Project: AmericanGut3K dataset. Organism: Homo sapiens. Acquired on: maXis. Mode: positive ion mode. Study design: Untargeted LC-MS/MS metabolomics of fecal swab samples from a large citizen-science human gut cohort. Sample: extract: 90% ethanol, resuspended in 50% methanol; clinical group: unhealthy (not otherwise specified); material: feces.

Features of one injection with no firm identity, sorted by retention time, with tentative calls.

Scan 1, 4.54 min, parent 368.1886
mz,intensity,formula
368.1887,100,C19H30NO4S+ precursor
326.8686,4,
323.1895,5,C18H29NO2S+•
322.1830,12,C18H28NO2S+ (loss of CH2O2)
321.2040,3,C19H29O4+ (loss of HNS)
312.1552,3,
310.1391,3,
308.1672,11,C17H26NO2S+ (loss of C2H4O2)
306.1808,3,C18H26O4+•
285.1880,3,C16H29O2S+ (loss of C3HNO2)
261.1281,3,
254.1165,3,C16H16NO2+
247.0952,3,C14H15O4+
246.1370,3,
245.1600,3,
219.1219,8,
195.1191,3,C12H19S+
192.0343,5,
175.1563,4,
175.0064,3,C6H7O4S+
168.0391,3,
162.1261,3,
146.0283,3,
142.0542,4,
132.0817,5,
132.0108,10,C4H6NO2S+
131.0247,3,
122.0241,3,C6H4NO2+
120.0780,6,
119.0845,4,C9H11+
109.0959,3,
107.0830,5,
86.0027,3,
83.0720,3,
80.0519,3,
79.0538,9,C6H7+
Annotation?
Tentative composition C19H30NO4S+. A better scan would help confirm this.

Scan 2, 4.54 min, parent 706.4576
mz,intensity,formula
706.4576,100,C32H68NO15+ precursor
704.9070,18,
704.4875,5,
703.8940,8,
703.3204,15,
690.4501,6,
689.4503,24,
649.3052,6,
631.0620,6,
621.0178,5,
609.2320,5,
604.2219,5,
582.3065,5,
580.2659,6,
537.8560,5,
529.7481,7,
520.5549,6,
500.6020,6,
439.2034,6,
407.3327,7,
389.7305,5,
331.0893,6,
179.1448,8,
177.1115,7,C8H17O4+
177.0174,5,C9H5O4+
162.0614,6,
159.0077,5,
157.1070,6,
147.1226,6,
144.1095,15,
143.1071,62,C8H15O2+
133.0858,30,C6H13O3+
127.0740,6,
117.0705,6,C9H9+
89.0575,9,
87.0412,5,
What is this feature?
Tentative composition C32H68NO15+. A better scan would help confirm this.

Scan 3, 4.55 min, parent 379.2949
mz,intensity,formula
379.2939,100,C22H39N2O3+ precursor
377.2824,5,
363.2996,5,
362.2874,13,
361.2827,89,C22H37N2O2+ (loss of H2O)
355.1832,6,
345.2767,8,
344.2740,9,
344.2537,7,
320.1541,6,
320.0008,5,
319.1542,20,
301.9684,6,
297.1701,7,
296.8682,6,
277.1840,6,
255.1702,5,C13H23N2O3+
245.1906,5,C17H25O+
232.1322,6,
227.1986,5,
227.1771,5,
217.0545,5,
204.1087,5,
203.1067,7,C13H15O2+
181.1195,5,
164.1294,7,
164.0828,6,
163.0759,8,C10H11O2+
162.1001,5,
147.0806,10,C10H11O+
143.1105,16,
141.0713,5,
135.1164,6,C10H15+
135.0837,6,
129.0715,9,
119.0862,6,C9H11+
What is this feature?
Tentative composition C22H39N2O3+.

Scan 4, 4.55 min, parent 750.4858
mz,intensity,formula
750.4789,88,C34H72NO16+ precursor
748.4431,18,
746.9473,8,
744.4350,8,
730.7853,7,
702.3859,7,
693.3079,7,
648.4182,9,C29H62NO14+
621.4460,9,
609.0049,9,
503.3050,7,C22H47O12+
493.2584,8,
472.1930,7,
470.8984,8,
445.1316,8,
429.1245,8,
412.1844,8,
385.1665,9,
361.2847,8,
340.2601,8,
301.2168,10,C20H29O2+
285.1877,8,
275.1901,11,
254.2029,7,
231.1571,10,C12H23O4+
219.0686,9,
214.1505,9,
184.0696,8,
181.1014,8,C14H13+
177.1148,14,C11H15NO+•
154.9410,7,
143.1060,100,C8H15O2+
131.0693,11,C6H11O3+
89.0612,7,
87.0432,10,C4H7O2+
81.0566,10,
Best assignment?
Tentative composition C34H72NO16+. A better scan would help confirm this.
Candidates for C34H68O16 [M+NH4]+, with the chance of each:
  CCCCCC(=O)OCCOCCOCCOCCOCCOCCOCCOCCOCCOCCOCCOCCOCCOCCO (in silico): 13%
  not listed: 87%

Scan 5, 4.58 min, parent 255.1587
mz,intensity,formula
255.1604,34,C14H23O4+ precursor
252.1157,5,
239.1441,12,
238.1505,8,
238.1030,7,
237.1480,4,C14H21O3+ (loss of H2O)
232.1282,6,
210.0368,6,
199.0985,8,
196.1404,15,
196.0767,5,
195.1376,100,C12H19O2+ (loss of C2H4O2)
195.1070,6,
193.1605,12,
180.9967,7,
175.1473,7,C13H19+ (loss of CH4O4)
168.1470,8,
167.1427,18,C11H19O+ (loss of C3H4O3)
152.1486,5,
151.1135,8,
150.1330,4,
148.9731,7,
135.0794,8,C9H11O+
124.0598,6,
123.1250,10,
111.0808,6,C7H11O+
109.1001,9,C8H13+
97.1019,5,C7H13+
96.0773,5,
95.0862,5,C7H11+
What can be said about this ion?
Ion C14H23O4+, likely [M+H]+ of C14H22O4; structure open.

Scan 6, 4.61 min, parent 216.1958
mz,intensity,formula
216.1964,76,C12H26NO2+ precursor
212.8636,7,
198.1867,17,
198.1538,8,
197.1577,6,
194.0863,8,
181.1373,14,
176.0784,6,
175.1895,15,
174.1848,100,C10H24NO+ (loss of C2H2O)
165.9844,6,
157.1772,7,
156.1747,37,C10H22N+ (loss of C2H4O2)
150.9678,7,
123.0796,7,
121.0997,8,
95.0825,6,
Which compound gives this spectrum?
Ion C12H26NO2+, likely [M+H]+ of C12H25NO2; structure open. A better scan would help confirm this.
Candidates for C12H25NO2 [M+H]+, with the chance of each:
  CC(=O)NCCCCCCCCCCO (in silico): 13%
  CCCCCCCCN(CCO)C(C)=O (in silico): 4%
  not listed: 83%

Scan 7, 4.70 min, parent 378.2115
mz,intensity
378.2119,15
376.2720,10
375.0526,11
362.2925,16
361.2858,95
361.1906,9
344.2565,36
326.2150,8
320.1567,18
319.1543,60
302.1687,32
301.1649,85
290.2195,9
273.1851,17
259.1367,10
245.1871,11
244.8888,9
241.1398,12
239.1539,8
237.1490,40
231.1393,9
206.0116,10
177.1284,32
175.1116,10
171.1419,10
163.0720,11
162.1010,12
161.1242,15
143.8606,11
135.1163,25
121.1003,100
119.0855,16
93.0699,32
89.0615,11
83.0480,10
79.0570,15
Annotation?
Ion formula C17H32NO8+; adduct and structure open. A better scan would help confirm this. Some main peaks are unassigned, so the spectrum may be mixed.

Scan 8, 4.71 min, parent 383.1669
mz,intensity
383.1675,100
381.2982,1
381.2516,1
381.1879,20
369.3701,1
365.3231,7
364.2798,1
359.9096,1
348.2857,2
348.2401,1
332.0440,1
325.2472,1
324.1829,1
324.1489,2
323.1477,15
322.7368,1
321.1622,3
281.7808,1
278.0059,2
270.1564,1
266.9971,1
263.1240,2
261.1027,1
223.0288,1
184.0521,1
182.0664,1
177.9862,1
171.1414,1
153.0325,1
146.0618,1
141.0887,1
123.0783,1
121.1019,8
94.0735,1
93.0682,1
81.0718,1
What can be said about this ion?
Tentative composition C17H28NaO8+. A better scan would help confirm this.

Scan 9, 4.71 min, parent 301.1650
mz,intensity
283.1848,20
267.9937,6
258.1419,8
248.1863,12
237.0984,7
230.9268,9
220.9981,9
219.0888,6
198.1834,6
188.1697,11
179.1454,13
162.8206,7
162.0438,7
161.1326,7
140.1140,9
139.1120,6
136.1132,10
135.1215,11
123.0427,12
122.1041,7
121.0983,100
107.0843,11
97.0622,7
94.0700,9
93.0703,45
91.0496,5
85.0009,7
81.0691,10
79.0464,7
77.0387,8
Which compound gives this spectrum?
Tentative composition C15H25O6+. Some main peaks are unassigned, so the spectrum may be mixed.

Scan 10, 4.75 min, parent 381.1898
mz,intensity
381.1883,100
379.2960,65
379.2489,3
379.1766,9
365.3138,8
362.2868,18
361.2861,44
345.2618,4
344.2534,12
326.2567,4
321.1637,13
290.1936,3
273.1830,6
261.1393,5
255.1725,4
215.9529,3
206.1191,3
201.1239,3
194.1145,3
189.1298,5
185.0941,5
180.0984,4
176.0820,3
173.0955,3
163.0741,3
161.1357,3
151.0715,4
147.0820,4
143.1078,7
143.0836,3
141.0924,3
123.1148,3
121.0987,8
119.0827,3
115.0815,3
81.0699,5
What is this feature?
Tentative composition C18H30NaO7+. A better scan would help confirm this. Some main peaks are unassigned, so the spectrum may be mixed.

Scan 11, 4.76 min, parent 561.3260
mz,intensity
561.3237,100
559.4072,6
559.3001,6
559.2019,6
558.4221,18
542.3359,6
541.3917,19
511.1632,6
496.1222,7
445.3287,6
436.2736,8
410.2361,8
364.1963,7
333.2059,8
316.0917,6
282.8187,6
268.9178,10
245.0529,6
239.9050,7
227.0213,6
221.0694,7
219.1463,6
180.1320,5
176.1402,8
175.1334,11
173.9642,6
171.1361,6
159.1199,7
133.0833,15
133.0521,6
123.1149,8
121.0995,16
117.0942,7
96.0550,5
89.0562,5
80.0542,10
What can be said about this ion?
Tentative composition C28H49O11+. A better scan would help confirm this.

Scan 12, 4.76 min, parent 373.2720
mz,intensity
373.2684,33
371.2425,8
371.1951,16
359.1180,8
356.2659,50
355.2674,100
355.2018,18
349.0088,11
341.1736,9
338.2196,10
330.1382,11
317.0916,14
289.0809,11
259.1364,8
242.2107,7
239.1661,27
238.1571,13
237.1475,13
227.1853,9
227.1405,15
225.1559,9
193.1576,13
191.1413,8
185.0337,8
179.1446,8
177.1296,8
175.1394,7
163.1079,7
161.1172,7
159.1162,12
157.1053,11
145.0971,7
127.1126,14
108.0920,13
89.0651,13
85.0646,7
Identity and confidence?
Ion formula C24H37O3+; adduct and structure open. A better scan would help confirm this. Some main peaks are unassigned, so the spectrum may be mixed.

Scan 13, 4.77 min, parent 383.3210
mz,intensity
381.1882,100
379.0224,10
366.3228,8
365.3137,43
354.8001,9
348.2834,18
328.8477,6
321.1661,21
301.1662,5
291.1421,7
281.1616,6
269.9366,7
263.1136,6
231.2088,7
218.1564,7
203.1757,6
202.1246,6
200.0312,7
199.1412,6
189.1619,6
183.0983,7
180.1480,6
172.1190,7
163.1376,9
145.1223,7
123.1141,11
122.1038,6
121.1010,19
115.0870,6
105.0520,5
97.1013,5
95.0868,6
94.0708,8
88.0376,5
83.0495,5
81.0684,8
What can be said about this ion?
Neutral losses: H2O + NH3 to 348.2834. By mass alone: 145.1223 C8H17O2+, 121.1010 C9H13+, 115.0870 C5H11N2O+, 97.1013 C7H13+, 83.0495 C5H7O+. No confident formula. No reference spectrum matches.

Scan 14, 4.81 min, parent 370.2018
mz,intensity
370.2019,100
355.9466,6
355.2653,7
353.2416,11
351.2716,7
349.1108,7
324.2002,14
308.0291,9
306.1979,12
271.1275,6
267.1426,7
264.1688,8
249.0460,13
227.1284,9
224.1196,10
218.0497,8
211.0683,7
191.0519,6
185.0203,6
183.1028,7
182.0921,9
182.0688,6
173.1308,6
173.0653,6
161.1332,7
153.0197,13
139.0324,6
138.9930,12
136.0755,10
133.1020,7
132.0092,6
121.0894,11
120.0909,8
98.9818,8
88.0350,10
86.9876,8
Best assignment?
Tentative composition C22H28NO4+.

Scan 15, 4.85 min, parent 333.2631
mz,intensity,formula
298.2546,8,
297.2431,30,C18H33O3+ (loss of 2 H2O)
280.2367,13,
279.2308,100,C18H31O2+ (loss of 3 H2O)
261.2254,16,
217.1497,8,
203.1296,5,
201.1455,8,
195.1347,6,
187.1333,8,C10H19O3+
183.1368,7,C11H19O2+
169.1198,7,
158.1278,4,
153.1256,5,
147.0895,5,
135.1152,13,
133.0881,7,
127.1119,13,C8H15O+
123.1103,6,
113.0948,21,
109.1014,8,C8H13+
107.0842,5,
97.0999,4,
97.0638,4,C6H9O+
95.0843,19,C7H11+
87.0470,4,
85.1002,6,C6H13+
85.0639,8,C5H9O+
81.0686,21,
74.9588,5,
Identity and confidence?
Ion C18H37O5+, likely [M+H]+ of C18H36O5; structure open. A better scan would help confirm this.

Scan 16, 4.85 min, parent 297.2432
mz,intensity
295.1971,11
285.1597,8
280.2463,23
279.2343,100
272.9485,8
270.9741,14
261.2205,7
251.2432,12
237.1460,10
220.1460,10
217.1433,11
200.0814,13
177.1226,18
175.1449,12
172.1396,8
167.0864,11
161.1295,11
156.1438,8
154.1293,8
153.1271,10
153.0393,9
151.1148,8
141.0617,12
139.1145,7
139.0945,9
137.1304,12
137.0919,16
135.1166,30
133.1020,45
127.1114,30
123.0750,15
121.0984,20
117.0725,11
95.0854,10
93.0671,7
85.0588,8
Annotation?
Tentative composition C18H33O3+.
